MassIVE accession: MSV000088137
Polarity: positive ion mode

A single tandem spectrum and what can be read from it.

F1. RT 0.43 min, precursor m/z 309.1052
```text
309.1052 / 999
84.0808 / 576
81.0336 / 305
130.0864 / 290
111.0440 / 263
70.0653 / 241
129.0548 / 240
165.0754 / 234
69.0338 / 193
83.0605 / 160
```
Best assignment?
Likely formula C12H18N2O6 ([M+Na]+, ion C12H18N2NaO6+). Another ion of the same compound would help confirm this. (p = 0.76).
Peaks: 69.0338: C4H5O+; 70.0653: C4H8N+; 81.0336: C5H5O+; 83.0605: C4H7N2+; 84.0808: C5H10N+; 111.0440: C6H7O2+; 129.0548: C6H9O3+; 130.0864: C6H12NO2+; 165.0754: C6H13O5+; 309.1052: C12H18N2NaO6+ (precursor)
